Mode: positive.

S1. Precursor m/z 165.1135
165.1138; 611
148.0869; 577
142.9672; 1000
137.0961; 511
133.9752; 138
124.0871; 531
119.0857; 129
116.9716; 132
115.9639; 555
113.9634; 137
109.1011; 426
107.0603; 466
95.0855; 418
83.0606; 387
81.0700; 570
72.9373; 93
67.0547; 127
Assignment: Tentative composition C8H13N4+. Confidence 0.80. tR 7.3 min.
Peak formulas, by exact mass: m/z 165.1138 C8H13N4+ (precursor) | m/z 148.0869 C8H10N3+ (loss of NH3) | m/z 124.0871 C6H10N3+ (loss of C2H3N) | m/z 107.0603 C6H7N2+ (loss of C2H6N2) | m/z 83.0606 C4H7N2+ (loss of C4H6N2) | m/z 81.0700 C6H9+ (loss of C2H4N4) | m/z 67.0547 C5H7+ (loss of C3H6N4)

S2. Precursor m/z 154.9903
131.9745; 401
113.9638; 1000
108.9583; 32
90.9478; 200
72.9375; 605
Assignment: Likely inorganic or metal-containing ion. Confidence 0.80. tR 7.4 min.

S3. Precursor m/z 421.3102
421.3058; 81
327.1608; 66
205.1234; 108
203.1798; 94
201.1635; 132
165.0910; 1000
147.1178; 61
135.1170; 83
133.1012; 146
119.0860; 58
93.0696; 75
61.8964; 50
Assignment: Tentative composition C29H41O2+. A better scan would help confirm this. Confidence 0.79. tR 7.4 min.
Peak formulas, by exact mass: m/z 421.3058 C29H41O2+ (precursor) | m/z 205.1234 C13H17O2+ | m/z 203.1798 C15H23+ | m/z 201.1635 C15H21+ | m/z 165.0910 C10H13O2+ | m/z 147.1178 C11H15+ | m/z 135.1170 C10H15+ | m/z 133.1012 C10H13+ | m/z 119.0860 C9H11+ | m/z 93.0696 C7H9+

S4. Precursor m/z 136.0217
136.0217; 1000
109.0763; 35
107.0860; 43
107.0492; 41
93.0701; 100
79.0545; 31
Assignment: Tentative composition C7H6NS+. tR 7.4 min.

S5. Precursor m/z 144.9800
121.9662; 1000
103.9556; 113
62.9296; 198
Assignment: Likely inorganic or metal-containing ion. A better scan would help confirm this. Confidence 0.78. tR 7.4 min.

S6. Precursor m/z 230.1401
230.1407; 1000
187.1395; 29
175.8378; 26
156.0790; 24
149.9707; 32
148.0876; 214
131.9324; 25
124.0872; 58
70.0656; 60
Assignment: C12H16N5+; most likely C12H15N5 as [M+H]+. No structure assigned. Confidence 0.81. tR 7.4 min.
Peak formulas, by exact mass: m/z 230.1407 C12H16N5+ (precursor) | m/z 148.0876 C8H10N3+ (loss of C4H6N2) | m/z 124.0872 C6H10N3+ | m/z 70.0656 C4H8N+

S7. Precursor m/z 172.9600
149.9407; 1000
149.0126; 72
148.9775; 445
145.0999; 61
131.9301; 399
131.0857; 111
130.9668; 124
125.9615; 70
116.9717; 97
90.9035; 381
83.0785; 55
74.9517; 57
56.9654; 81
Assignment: Likely inorganic or metal-containing ion. Confidence 0.80. tR 7.4 min.

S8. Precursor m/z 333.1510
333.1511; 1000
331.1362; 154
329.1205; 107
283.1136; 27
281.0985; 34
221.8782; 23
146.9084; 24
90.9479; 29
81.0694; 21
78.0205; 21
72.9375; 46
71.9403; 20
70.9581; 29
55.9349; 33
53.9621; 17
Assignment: Reads as iron adduct ion (FeC18H29O2+). Confidence 0.58. tR 7.5 min.

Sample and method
Organism: Mus musculus
Mass spectrometer: Q Exactive
This injection: material: feces; time: day 62; strain: C57BL/6N; treatment: vehicle (borate-buffered saline); method: C18 reverse phase, positive mode, Q Exactive; setting: normal light:dark cycle; social defeat: SD; latitude and longitude as deposited: 40.10 N, 107.25 W
Project: ONR Primary - Stool
Accession: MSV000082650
